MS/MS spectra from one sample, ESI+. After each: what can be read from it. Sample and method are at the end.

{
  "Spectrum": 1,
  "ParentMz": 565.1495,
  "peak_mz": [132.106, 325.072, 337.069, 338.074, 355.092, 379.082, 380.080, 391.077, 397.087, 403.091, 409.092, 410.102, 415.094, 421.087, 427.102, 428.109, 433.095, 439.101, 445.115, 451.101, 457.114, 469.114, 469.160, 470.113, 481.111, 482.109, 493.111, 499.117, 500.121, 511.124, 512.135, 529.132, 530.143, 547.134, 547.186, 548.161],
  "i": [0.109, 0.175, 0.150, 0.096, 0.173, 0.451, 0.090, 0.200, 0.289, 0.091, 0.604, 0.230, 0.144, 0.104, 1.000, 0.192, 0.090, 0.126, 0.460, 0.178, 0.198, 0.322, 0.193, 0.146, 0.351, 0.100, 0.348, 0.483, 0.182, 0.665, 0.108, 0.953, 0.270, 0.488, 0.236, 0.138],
  "ann": ["", "C18H13O6+", "C19H13O6+", "", "", "", "", "", "C21H17O8+", "C16H19O12+", "", "", "", "C23H17O8+", "C22H19O9+", "", "", "C23H19O9+", "C22H21O10+", "C24H19O9+", "C23H21O10+", "C24H21O10+ loss of C2H8O4", "", "", "C25H21O10+ loss of CH8O4", "", "C26H21O10+ loss of H8O4", "C25H23O11+ loss of CH6O3", "", "C26H23O11+ loss of 3 H2O", "", "C26H25O12+ loss of 2 H2O", "", "", "", ""]
}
Likely Isoschaftoside, O=c1cc(-c2ccc(O)cc2)oc2c(C3OC(CO)C(O)C(O)C3O)c(O)c(C3OCC(O)C(O)C3O)c(O)c12 or a close isomer (C26H28O14, [M+H]+). A better scan would help confirm this. Estimated probability 0.82. Observed at 0.9 min.
Candidates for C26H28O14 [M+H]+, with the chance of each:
- Isoschaftoside, O=c1cc(-c2ccc(O)cc2)oc2c(C3OC(CO)C(O)C(O)C3O)c(O)c(C3OCC(O)C(O)C3O)c(O)c12: 22%
- Schaftoside, O=c1cc(-c2ccc(O)cc2)oc2c(C3OCC(O)C(O)C3O)c(O)c(C3OC(CO)C(O)C(O)C3O)c(O)c12: 20%
- none of these: 58%

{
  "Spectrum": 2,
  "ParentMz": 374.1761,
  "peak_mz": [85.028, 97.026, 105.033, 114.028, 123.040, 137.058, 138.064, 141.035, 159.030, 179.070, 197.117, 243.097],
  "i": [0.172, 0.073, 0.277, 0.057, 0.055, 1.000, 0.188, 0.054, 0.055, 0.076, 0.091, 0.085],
  "ann": ["C4H5O2+", "C5H5O2+", "C7H5O+", "", "", "C8H9O2+", "", "", "C6H7O5+", "C10H11O3+", "C11H17O3+", ""]
}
[M+NH4]+ of C17H24O8; a weak lead is Zingerone I(2)-glucopyranoside, COc1cc(CCC(C)=O)ccc1OC1OC(CO)C(O)C(O)C1O or something close to it. Class: Organooxygen compounds. A better scan would help confirm this. Estimated probability 0.60. Observed at 4.2 min.
Candidates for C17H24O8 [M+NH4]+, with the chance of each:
- Zingerone I(2)-glucopyranoside, COc1cc(CCC(C)=O)ccc1OC1OC(CO)C(O)C(O)C1O: 60%
- none of these: 40%

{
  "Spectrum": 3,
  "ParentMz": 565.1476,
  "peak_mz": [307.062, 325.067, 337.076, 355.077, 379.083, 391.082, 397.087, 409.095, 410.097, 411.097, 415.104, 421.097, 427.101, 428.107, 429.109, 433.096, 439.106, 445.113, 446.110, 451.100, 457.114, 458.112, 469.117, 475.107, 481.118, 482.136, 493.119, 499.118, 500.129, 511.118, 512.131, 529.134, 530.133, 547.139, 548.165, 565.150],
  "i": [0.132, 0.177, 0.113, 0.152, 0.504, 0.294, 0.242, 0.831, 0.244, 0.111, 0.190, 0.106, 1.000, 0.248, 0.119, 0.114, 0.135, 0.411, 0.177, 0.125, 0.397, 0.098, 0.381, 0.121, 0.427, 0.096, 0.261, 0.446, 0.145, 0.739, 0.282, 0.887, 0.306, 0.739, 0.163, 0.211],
  "ann": ["C18H11O5+", "C18H13O6+", "C12H17O11+", "C19H15O7+", "C14H19O12+", "", "C21H17O8+", "C15H21O13+", "", "", "", "C16H21O13+", "C22H19O9+", "", "", "", "", "C22H21O10+", "", "C24H19O9+", "C23H21O10+", "", "C24H21O10+ loss of C2H8O4", "", "C25H21O10+ loss of CH8O4", "", "", "C25H23O11+ loss of CH6O3", "", "C26H23O11+ loss of 3 H2O", "", "C26H25O12+ loss of 2 H2O", "", "C26H27O13+ loss of H2O", "", "precursor"]
}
Likely formula C26H28O14 ([M+H]+, ion C26H29O14+). A better scan would help confirm this. Estimated probability 0.85. Observed at 5.0 min.

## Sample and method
Species: Eremophila scaberula
Acquired on: micrOTOF-Q II
Setting: southwestern temperate
Material: leaf extract
Phylogenetic clade: h14
Data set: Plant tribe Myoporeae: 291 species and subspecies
